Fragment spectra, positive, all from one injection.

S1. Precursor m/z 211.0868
productMz=211.088 | intensity=24 | ann=C13H11N2O+ precursor
productMz=197.068 | intensity=13
productMz=196.062 | intensity=29
productMz=183.089 | intensity=26
productMz=168.069 | intensity=100
productMz=167.063 | intensity=8
productMz=146.094 | intensity=8
productMz=142.052 | intensity=7
productMz=141.064 | intensity=8
productMz=136.900 | intensity=8
productMz=119.058 | intensity=8
productMz=105.034 | intensity=8 | ann=C7H5O+
productMz=92.056 | intensity=8
productMz=66.967 | intensity=8
Result: Ion formula probably C13H11N2O+. This spectrum alone may not be enough to confirm it. RT = 17 s

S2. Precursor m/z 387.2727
productMz=329.782 | intensity=10
productMz=324.131 | intensity=10
productMz=287.124 | intensity=13
productMz=274.974 | intensity=9
productMz=216.112 | intensity=10 | ann=C10H15N3NaO+
productMz=205.131 | intensity=100 | ann=C10H18N2NaO+
productMz=198.996 | intensity=11
productMz=178.124 | intensity=14
productMz=164.925 | intensity=11
productMz=129.090 | intensity=11 | ann=C7H13O2+
productMz=129.070 | intensity=9 | ann=C10H9+
productMz=121.099 | intensity=9
productMz=116.042 | intensity=9
productMz=101.976 | intensity=10
Result: Composition C20H36N4NaO2+; not identified further. This scan alone may not settle the call. RT = 225 s

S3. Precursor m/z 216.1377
productMz=216.138 | intensity=33 | ann=C14H18NO+ precursor
productMz=184.072 | intensity=7
productMz=172.074 | intensity=42
productMz=161.083 | intensity=6
productMz=160.075 | intensity=11 | ann=C10H10NO+
productMz=159.068 | intensity=100
productMz=158.061 | intensity=12 | ann=C10H8NO+
productMz=146.061 | intensity=18 | ann=C9H8NO+
productMz=131.072 | intensity=7
productMz=130.066 | intensity=18 | ann=C9H8N+
productMz=128.044 | intensity=6
productMz=120.046 | intensity=8
productMz=117.057 | intensity=11
productMz=92.062 | intensity=6
Result: Ion C14H18NO+, likely [M+H]+ of C14H17NO; structure open. Class: Quinolines and derivatives. RT = 271 s.
Possible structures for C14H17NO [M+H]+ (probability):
  Pseudane V, CCCCCc1cc(=O)c2ccccc2[nH]1: 0.07
  2-pentylquinolin-8-ol, CCCCCc1ccc2cccc(O)c2n1: 0.03
  none of these: 0.90

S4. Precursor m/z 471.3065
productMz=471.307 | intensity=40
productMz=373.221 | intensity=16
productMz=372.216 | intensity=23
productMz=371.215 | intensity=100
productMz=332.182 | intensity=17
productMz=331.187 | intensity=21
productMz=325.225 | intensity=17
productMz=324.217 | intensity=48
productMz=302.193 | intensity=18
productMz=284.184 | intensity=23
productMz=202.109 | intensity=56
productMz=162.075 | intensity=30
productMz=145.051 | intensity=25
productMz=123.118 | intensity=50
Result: Low-mass fragments fit 123.118 C9H15+. Ranked ion formulas (unconfirmed): C24H43N2O7+ (score 0.17, explains 80%). RT = 293 s

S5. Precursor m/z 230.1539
productMz=230.153 | intensity=45 | ann=C15H20NO+ precursor
productMz=173.081 | intensity=16
productMz=172.076 | intensity=32 | ann=C11H10NO+
productMz=170.989 | intensity=8
productMz=170.060 | intensity=8
productMz=162.058 | intensity=12
productMz=160.069 | intensity=15
productMz=159.068 | intensity=100
productMz=158.061 | intensity=11 | ann=C10H8NO+
productMz=154.934 | intensity=11
productMz=130.066 | intensity=43 | ann=C9H8N+
productMz=121.050 | intensity=9
productMz=118.925 | intensity=8
productMz=104.048 | intensity=9
Result: Ion C15H20NO+, likely [M+H]+ of C15H19NO; structure open. Class: Quinolines and derivatives. This scan alone may not settle the call. RT = 299 s.
Possible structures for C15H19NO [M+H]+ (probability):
  2-hexyl-1H-quinolin-4-one, CCCCCCc1cc(=O)c2ccccc2[nH]1 (in silico): 0.14
  2-(2,3-dimethylbutyl)quinoline-4-one, CC(C)C(C)Cc1cc(=O)c2ccccc2[nH]1: 0.05
  none of these: 0.81

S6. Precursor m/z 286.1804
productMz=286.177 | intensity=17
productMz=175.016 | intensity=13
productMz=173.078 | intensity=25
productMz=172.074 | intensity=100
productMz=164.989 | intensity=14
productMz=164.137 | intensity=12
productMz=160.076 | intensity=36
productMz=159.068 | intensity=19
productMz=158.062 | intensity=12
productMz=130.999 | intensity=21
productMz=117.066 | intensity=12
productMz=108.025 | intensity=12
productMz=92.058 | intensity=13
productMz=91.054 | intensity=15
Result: Ion C18H24NO2+, likely [M+H]+ of C18H23NO2; structure open. RT = 300 s

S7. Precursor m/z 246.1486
productMz=246.146 | intensity=32 | ann=C15H20NO2+ precursor
productMz=186.093 | intensity=100 | ann=C12H12NO+
productMz=183.002 | intensity=11
productMz=174.144 | intensity=11
productMz=173.080 | intensity=11
productMz=172.074 | intensity=33
productMz=162.057 | intensity=16
productMz=161.082 | intensity=13
productMz=159.068 | intensity=71
productMz=158.063 | intensity=50
productMz=131.067 | intensity=11
productMz=130.064 | intensity=31 | ann=C9H8N+
productMz=120.046 | intensity=12
productMz=103.061 | intensity=13
Result: Ion C15H20NO2+, likely [M+H]+ of C15H19NO2; structure open. This scan alone may not settle the call. RT = 306 s.
Possible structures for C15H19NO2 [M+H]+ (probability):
  2-(4-ethoxybutyl)-1H-quinolin-4-one, CCOCCCCc1cc(=O)c2ccccc2[nH]1: 0.17
  CC(CO)C(C)Cc1cc(=O)c2ccccc2[nH]1 (in silico): 0.04
  none of these: 0.79

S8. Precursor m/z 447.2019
productMz=432.182 | intensity=7
productMz=363.146 | intensity=6 | ann=C19H23O7+
productMz=338.970 | intensity=6
productMz=315.108 | intensity=6 | ann=C14H19O8+
productMz=188.142 | intensity=6
productMz=161.131 | intensity=6
productMz=135.080 | intensity=7 | ann=C9H11O+
productMz=134.069 | intensity=13
productMz=133.064 | intensity=100 | ann=C9H9O+
productMz=119.092 | intensity=7
productMz=110.070 | intensity=8
productMz=106.069 | intensity=6
productMz=105.071 | intensity=20 | ann=C8H9+
productMz=82.008 | intensity=8
Result: Ion formula probably C24H31O8+. RT = 322 s

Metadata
Source given for the study: Homo sapiens
Instrument: maXis
Preparation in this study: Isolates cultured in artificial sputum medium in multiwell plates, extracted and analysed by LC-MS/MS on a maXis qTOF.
Medium: artificial sputum medium
Material: culture
Dataset: CF Strains ASM Media
Tags: Cystic Fibrosis, isolates, pathogen
